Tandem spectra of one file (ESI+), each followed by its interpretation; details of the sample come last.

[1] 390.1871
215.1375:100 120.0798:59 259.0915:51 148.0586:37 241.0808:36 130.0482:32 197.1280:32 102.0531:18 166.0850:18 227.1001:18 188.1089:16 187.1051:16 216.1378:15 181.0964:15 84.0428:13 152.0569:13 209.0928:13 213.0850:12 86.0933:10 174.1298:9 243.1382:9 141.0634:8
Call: [M+H]+ of C16H27N3O8; a weak lead is Leu-Glu-Glu, CC(C)CC(N)C(=O)NC(CCC(=O)O)C(=O)NC(CCC(=O)O)C(=O)O or something close to it. Estimated probability 0.51. tR 0.6 min.
Peak formulas, by exact mass: m/z 259.0915 C10H15N2O6+; m/z 241.0808 C10H13N2O5+; m/z 227.1001 C10H15N2O4+; m/z 216.1378 C14H18NO+; m/z 215.1375 C10H19N2O3+; m/z 213.0850 C9H13N2O4+; m/z 197.1280 C10H17N2O2+; m/z 187.1051 C8H15N2O3+; m/z 181.0964 C9H13N2O2+; m/z 166.0850 C9H12NO2+; m/z 148.0586 C5H10NO4+; m/z 130.0482 C5H8NO3+; m/z 120.0798 C8H10N+; m/z 102.0531 C4H8NO2+; m/z 84.0428 C4H6NO+
Possible structures for C16H27N3O8 [M+H]+ (probability): Leu-Glu-Glu, CC(C)CC(N)C(=O)NC(CCC(=O)O)C(=O)NC(CCC(=O)O)C(=O)O (7%); Ile-Glu-Glu, CCC(C)C(N)C(=O)NC(CCC(=O)O)C(=O)NC(CCC(=O)O)C(=O)O (5%); not listed (88%)

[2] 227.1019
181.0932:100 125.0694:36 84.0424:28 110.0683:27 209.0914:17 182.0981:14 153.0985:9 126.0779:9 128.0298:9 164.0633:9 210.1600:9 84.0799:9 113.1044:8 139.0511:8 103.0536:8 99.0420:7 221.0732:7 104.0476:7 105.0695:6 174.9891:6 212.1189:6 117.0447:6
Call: C10H15N2O4+; most likely C10H14N2O4 as [M+H]+. No structure assigned. tR 0.7 min.

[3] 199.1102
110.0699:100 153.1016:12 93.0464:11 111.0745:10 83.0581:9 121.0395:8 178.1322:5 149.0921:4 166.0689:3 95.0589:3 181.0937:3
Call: C9H15N2O3+; most likely C9H14N2O3 as [M+H]+. No structure assigned. tR 0.5 min.

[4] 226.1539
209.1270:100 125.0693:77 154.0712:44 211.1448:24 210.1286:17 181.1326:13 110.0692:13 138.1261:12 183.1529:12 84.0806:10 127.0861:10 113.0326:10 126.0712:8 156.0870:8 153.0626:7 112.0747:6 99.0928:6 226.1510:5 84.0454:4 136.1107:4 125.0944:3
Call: C11H20N3O2+; most likely C11H19N3O2 as [M+H]+. No structure assigned. Class: Carboxylic acids and derivatives. Estimated probability 0.86. tR 0.4 min.
Peak formulas, by exact mass: m/z 226.1510 C11H20N3O2+ (precursor); m/z 209.1270 C11H17N2O2+; m/z 181.1326 C10H17N2O+; m/z 138.1261 C9H16N+; m/z 127.0861 C6H11N2O+; m/z 125.0693 C6H9N2O+; m/z 113.0326 C4H5N2O2+; m/z 112.0747 C6H10NO+; m/z 110.0692 C5H8N3+; m/z 84.0806 C5H10N+
Possible structures for C11H19N3O2 [M+H]+ (probability): NCCCCC1NC(=O)C2CCCN2C1=O (39%); not listed (61%)

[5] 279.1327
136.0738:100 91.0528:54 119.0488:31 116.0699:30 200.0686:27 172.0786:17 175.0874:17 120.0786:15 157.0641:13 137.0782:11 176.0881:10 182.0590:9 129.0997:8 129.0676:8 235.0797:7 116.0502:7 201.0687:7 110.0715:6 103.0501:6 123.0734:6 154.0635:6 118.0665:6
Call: [M+H]+ of C14H18N2O4; probably tyrosyl-proline, NC(Cc1ccc(O)cc1)C(=O)N1CCCC1C(=O)O or a near isomer. Class: Carboxylic acids and derivatives. A better scan would help confirm this. Estimated probability 0.81. tR 0.9 min.
Peak formulas, by exact mass: m/z 200.0686 C12H10NO2+; m/z 182.0590 C12H8NO+; m/z 157.0641 C11H9O+; m/z 154.0635 C11H8N+; m/z 136.0738 C8H10NO+; m/z 129.0676 C10H9+; m/z 119.0488 C8H7O+; m/z 116.0699 C5H10NO2+; m/z 103.0501 C3H7N2O2+; m/z 91.0528 C7H7+
Possible structures for C14H18N2O4 [M+H]+ (probability): tyrosyl-proline, NC(Cc1ccc(O)cc1)C(=O)N1CCCC1C(=O)O (81%); not listed (19%)

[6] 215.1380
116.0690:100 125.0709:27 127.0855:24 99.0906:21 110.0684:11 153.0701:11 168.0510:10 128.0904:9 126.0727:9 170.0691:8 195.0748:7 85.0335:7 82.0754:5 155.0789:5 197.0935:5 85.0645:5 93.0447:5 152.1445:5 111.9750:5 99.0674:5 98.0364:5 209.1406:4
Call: Tentative composition C10H19N2O3+. Estimated probability 0.58. tR 0.5 min.
Peak formulas, by exact mass: m/z 127.0855 C6H11N2O+; m/z 125.0709 C6H9N2O+; m/z 116.0690 C5H10NO2+; m/z 99.0906 C5H11N2+; m/z 93.0447 C5H5N2+; m/z 85.0645 C5H9O+

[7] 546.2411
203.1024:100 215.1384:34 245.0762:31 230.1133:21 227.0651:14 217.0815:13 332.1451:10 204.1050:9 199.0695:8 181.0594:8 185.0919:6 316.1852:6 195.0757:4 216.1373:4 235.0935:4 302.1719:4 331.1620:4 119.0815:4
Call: C22H36N5O11+; most likely C22H35N5O11 as [M+H]+. No structure assigned. Estimated probability 0.89. tR 0.9 min.
Peak formulas, by exact mass: m/z 316.1852 C14H26N3O5+; m/z 245.0762 C9H13N2O6+; m/z 227.0651 C9H11N2O5+; m/z 217.0815 C8H13N2O5+; m/z 216.1373 C14H18NO+; m/z 215.1384 C10H19N2O3+; m/z 203.1024 C8H15N2O4+; m/z 199.0695 C8H11N2O4+; m/z 195.0757 C9H11N2O3+; m/z 185.0919 C8H13N2O3+; m/z 181.0594 C8H9N2O3+
Possible structures for C22H35N5O11 [M+H]+ (probability): CC(C)C(NC(=O)C(CCC(=O)O)NC(=O)C(N)CC(=O)O)C(=O)N1CCCC1C(=O)NC(CO)C(=O)O (in silico) (13%); CC(C)C(NC(=O)C(CC(=O)O)NC(=O)C(N)CCC(=O)O)C(=O)N1CCCC1C(=O)NC(CO)C(=O)O (in silico) (4%); not listed (83%)

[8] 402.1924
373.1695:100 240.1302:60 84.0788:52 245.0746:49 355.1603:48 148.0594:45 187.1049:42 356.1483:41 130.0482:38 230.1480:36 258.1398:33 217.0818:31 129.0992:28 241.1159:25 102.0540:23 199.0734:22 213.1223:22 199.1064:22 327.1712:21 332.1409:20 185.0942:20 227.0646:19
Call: Neutral losses: C2H6O to 356.1483. Fragments with one fitting formula: 102.0540 C4H8NO2+. Formula: undetermined. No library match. tR 0.9 min.

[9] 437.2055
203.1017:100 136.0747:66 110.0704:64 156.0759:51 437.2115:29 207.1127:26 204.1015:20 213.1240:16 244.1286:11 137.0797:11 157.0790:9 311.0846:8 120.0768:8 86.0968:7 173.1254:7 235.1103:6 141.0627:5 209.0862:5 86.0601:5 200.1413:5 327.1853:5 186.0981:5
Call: C20H29N4O7+; most likely C20H28N4O7 as [M+H]+. No structure assigned. A better scan would help confirm this. Estimated probability 0.80. tR 0.8 min.
Peak formulas, by exact mass: m/z 311.0846 C13H15N2O7+; m/z 244.1286 C10H18N3O4+; m/z 235.1103 C17H15O+; m/z 209.0862 C5H13N4O5+; m/z 207.1127 C11H15N2O2+; m/z 204.1015 C12H14NO2+; m/z 203.1017 C8H15N2O4+; m/z 200.1413 C14H18N+; m/z 156.0759 C6H10N3O2+; m/z 136.0747 C8H10NO+; m/z 120.0768 C3H10N3O2+; m/z 110.0704 C5H8N3+; m/z 86.0968 C5H12N+; m/z 86.0601 C4H8NO+
Possible structures for C20H28N4O7 [M+H]+ (probability): CC(NC(=O)C(N)Cc1ccc(O)cc1)C(=O)N1CCCC1C(=O)NC(CO)C(=O)O (in silico) (10%); not listed (90%)

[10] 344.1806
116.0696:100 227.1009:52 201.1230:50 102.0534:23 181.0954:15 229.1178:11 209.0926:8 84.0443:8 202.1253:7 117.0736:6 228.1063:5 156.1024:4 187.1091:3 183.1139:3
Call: [M+H]+ of C15H25N3O6; a weak lead is Glu-Val-Pro, CC(C)C(NC(=O)C(N)CCC(=O)O)C(=O)N1CCCC1C(=O)O or something close to it. Class: Carboxylic acids and derivatives. Estimated probability 0.56. tR 0.6 min.
Peak formulas, by exact mass: m/z 229.1178 C10H17N2O4+; m/z 227.1009 C10H15N2O4+; m/z 201.1230 C9H17N2O3+; m/z 181.0954 C9H13N2O2+; m/z 116.0696 C5H10NO2+; m/z 102.0534 C4H8NO2+; m/z 84.0443 C4H6NO+
Possible structures for C15H25N3O6 [M+H]+ (probability): Glu-Val-Pro, CC(C)C(NC(=O)C(N)CCC(=O)O)C(=O)N1CCCC1C(=O)O (56%); not listed (44%)

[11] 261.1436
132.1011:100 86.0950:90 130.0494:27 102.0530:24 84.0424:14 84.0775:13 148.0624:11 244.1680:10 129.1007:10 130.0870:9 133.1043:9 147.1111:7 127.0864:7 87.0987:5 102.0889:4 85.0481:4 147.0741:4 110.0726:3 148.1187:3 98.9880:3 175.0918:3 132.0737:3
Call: C11H21N2O5+; most likely C11H20N2O5 as [M+H]+. No structure assigned. Class: Carboxylic acids and derivatives. Estimated probability 0.97. tR 0.4 min.
Peak formulas, by exact mass: m/z 147.1111 C6H15N2O2+; m/z 132.1011 C6H14NO2+; m/z 130.0494 C5H8NO3+; m/z 129.1007 C6H13N2O+; m/z 127.0864 C6H11N2O+; m/z 102.0530 C4H8NO2+; m/z 86.0950 C5H12N+; m/z 84.0424 C4H6NO+
Possible structures for C11H20N2O5 [M+H]+ (probability): Leu-Glu, CC(C)CC(N)C(=O)NC(CCC(=O)O)C(=O)O (7%); Isoleucylglutamate, CCC(C)C(N)C(=O)NC(CCC(=O)O)C(=O)O (4%); not listed (89%)

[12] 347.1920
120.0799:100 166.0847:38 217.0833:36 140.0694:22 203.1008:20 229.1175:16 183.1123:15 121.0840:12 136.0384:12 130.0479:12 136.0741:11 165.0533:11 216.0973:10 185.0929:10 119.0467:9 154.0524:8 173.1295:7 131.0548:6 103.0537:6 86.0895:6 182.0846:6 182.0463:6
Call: C14H27N4O6+; most likely C14H26N4O6 as [M+H]+. No structure assigned. A better scan would help confirm this. Estimated probability 0.87. tR 0.5 min.
Peak formulas, by exact mass: m/z 229.1175 C10H17N2O4+; m/z 216.0973 C8H14N3O4+; m/z 203.1008 C8H15N2O4+; m/z 183.1123 C9H15N2O2+; m/z 166.0847 C9H12NO2+; m/z 165.0533 C9H9O3+; m/z 140.0694 C7H10NO2+; m/z 136.0741 C8H10NO+; m/z 136.0384 C7H6NO2+; m/z 120.0799 C8H10N+; m/z 103.0537 C8H7+

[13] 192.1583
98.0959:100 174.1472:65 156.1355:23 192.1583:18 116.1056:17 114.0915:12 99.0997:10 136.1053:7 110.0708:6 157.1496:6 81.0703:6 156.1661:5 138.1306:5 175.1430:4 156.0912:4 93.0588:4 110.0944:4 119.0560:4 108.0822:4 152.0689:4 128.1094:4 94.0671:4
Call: [M+H]+ of C9H21NO3; a weak lead is Triisopropanolamine, CC(O)CN(CC(C)O)CC(C)O or something close to it. Class: Organonitrogen compounds. Estimated probability 0.53. tR 0.3 min.
Peak formulas, by exact mass: m/z 192.1583 C9H22NO3+ (precursor); m/z 174.1472 C9H20NO2+; m/z 116.1056 C6H14NO+; m/z 114.0915 C6H12NO+; m/z 98.0959 C6H12N+; m/z 81.0703 C6H9+
Possible structures for C9H21NO3 [M+H]+ (probability): Triisopropanolamine, CC(O)CN(CC(C)O)CC(C)O (38%); not listed (62%)

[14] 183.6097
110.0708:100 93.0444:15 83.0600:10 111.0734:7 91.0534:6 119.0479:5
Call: Formula: undetermined. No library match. tR 0.5 min.

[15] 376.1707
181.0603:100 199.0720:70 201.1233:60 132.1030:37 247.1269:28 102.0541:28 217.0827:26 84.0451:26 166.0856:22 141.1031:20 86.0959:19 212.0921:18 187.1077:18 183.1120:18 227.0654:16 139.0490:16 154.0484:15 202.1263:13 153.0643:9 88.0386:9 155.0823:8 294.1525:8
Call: [M+H]+ of C15H25N3O8; a weak lead is Glu-Asp-Leu, CC(C)CC(NC(=O)C(CC(=O)O)NC(=O)C(N)CCC(=O)O)C(=O)O or something close to it. Class: Polypeptides. Estimated probability 0.50. tR 0.9 min.
Peak formulas, by exact mass: m/z 294.1525 C12H24NO7+; m/z 247.1269 C10H19N2O5+; m/z 227.0654 C9H11N2O5+; m/z 217.0827 C13H13O3+; m/z 212.0921 C10H14NO4+; m/z 201.1233 C9H17N2O3+; m/z 187.1077 C8H15N2O3+; m/z 183.1120 C9H15N2O2+; m/z 181.0603 C8H9N2O3+; m/z 166.0856 C9H12NO2+; m/z 154.0484 C7H8NO3+; m/z 153.0643 C7H9N2O2+; m/z 139.0490 C6H7N2O2+; m/z 102.0541 C4H8NO2+; m/z 88.0386 C3H6NO2+; m/z 86.0959 C5H12N+; m/z 84.0451 C4H6NO+
Possible structures for C15H25N3O8 [M+H]+ (probability): Glu-Asp-Leu, CC(C)CC(NC(=O)C(CC(=O)O)NC(=O)C(N)CCC(=O)O)C(=O)O (18%); Glu-Asp-Ile, CCC(C)C(NC(=O)C(CC(=O)O)NC(=O)C(N)CCC(=O)O)C(=O)O (8%); not listed (74%)

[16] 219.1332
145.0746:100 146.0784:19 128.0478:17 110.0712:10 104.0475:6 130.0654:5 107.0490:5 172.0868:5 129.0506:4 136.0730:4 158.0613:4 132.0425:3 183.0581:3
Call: Ion formula C9H19N2O4+; adduct and structure open. A better scan would help confirm this. tR 0.6 min.

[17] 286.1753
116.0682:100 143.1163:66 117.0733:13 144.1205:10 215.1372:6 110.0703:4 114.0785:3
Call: C13H24N3O4+; most likely C13H23N3O4 as [M+H]+. No structure assigned. Much of the strong signal is not assigned to this ion. tR 0.7 min.

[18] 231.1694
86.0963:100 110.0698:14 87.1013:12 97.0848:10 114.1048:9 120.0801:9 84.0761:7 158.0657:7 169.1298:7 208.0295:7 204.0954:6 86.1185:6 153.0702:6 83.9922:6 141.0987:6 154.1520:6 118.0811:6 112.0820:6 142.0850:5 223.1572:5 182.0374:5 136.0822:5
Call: C11H23N2O3+; most likely C11H22N2O3 as [M+H]+. No structure assigned. Class: Carboxylic acids and derivatives. Estimated probability 0.84. tR 0.8 min.
Peak formulas, by exact mass: m/z 142.0850 C7H12NO2+; m/z 120.0801 C8H10N+; m/z 86.0963 C5H12N+

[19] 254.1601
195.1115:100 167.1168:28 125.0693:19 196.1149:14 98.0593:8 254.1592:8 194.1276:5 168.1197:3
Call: [M+H]+ of C11H19N5O2; a weak lead is Verpacamide A, NC(N)=NCCCC1NC(=O)C2CCCN2C1=O or something close to it. Class: Carboxylic acids and derivatives. Estimated probability 0.68. tR 0.5 min.
Peak formulas, by exact mass: m/z 254.1592 C11H20N5O2+ (precursor); m/z 195.1115 C10H15N2O2+; m/z 194.1276 C10H16N3O+; m/z 167.1168 C9H15N2O+; m/z 125.0693 C6H9N2O+; m/z 98.0593 C5H8NO+
Possible structures for C11H19N5O2 [M+H]+ (probability): Verpacamide A, NC(N)=NCCCC1NC(=O)C2CCCN2C1=O (68%); not listed (32%)

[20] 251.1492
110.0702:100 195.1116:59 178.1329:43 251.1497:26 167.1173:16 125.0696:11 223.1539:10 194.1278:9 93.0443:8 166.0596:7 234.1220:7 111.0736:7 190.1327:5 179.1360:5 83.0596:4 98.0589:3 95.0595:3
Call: C12H19N4O2+; most likely C12H18N4O2 as [M+H]+. No structure assigned. Class: Carboxylic acids and derivatives. Estimated probability 0.85. tR 0.5 min.
Peak formulas, by exact mass: m/z 251.1497 C12H19N4O2+ (precursor); m/z 234.1220 C12H16N3O2+; m/z 223.1539 C11H19N4O+; m/z 195.1116 C10H15N2O2+; m/z 194.1278 C10H16N3O+; m/z 190.1327 C11H16N3+; m/z 178.1329 C10H16N3+; m/z 167.1173 C9H15N2O+; m/z 166.0596 C7H8N3O2+; m/z 125.0696 C6H9N2O+; m/z 110.0702 C5H8N3+; m/z 93.0443 C5H5N2+
Possible structures for C12H18N4O2 [M+H]+ (probability): Cyclo(histidyl-leucyl), CC(C)CC1NC(=O)C(Cc2cnc[nH]2)NC1=O (37%); not listed (63%)

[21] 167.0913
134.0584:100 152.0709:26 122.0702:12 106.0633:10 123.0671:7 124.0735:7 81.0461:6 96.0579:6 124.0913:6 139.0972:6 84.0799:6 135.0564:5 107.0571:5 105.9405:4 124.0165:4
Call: C7H11N4O+; most likely C7H10N4O as [M+H]+. No structure assigned. Estimated probability 0.78. tR 0.3 min.
Peak formulas, by exact mass: m/z 139.0972 C6H11N4+; m/z 122.0702 C6H8N3+; m/z 84.0799 C5H10N+

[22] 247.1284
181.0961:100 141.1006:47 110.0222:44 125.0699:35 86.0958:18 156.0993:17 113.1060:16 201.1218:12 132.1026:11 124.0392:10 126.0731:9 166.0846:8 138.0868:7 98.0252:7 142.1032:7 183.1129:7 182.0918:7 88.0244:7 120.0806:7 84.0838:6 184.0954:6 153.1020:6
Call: [M+H]+ of C10H18N2O5; a weak lead is aspartylleucine, CC(C)CC(NC(=O)C(N)CC(=O)O)C(=O)O or something close to it. Class: Carboxylic acids and derivatives. Estimated probability 0.53. tR 0.6 min.
Peak formulas, by exact mass: m/z 201.1218 C9H17N2O3+; m/z 184.0954 C9H14NO3+; m/z 183.1129 C9H15N2O2+; m/z 181.0961 C9H13N2O2+; m/z 166.0846 C9H12NO2+; m/z 153.1020 C8H13N2O+; m/z 141.1006 C7H13N2O+; m/z 125.0699 C6H9N2O+; m/z 124.0392 C6H6NO2+; m/z 120.0806 C8H10N+; m/z 113.1060 C6H13N2+; m/z 110.0222 C5H4NO2+; m/z 86.0958 C5H12N+

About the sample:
Organism: Staphylococcus aureus
Instrument: impact
Sample metadata: method: positive polarity, MS2; medium: RPMI + 10% LB; strain: LAC; time: 1.5 h
Project: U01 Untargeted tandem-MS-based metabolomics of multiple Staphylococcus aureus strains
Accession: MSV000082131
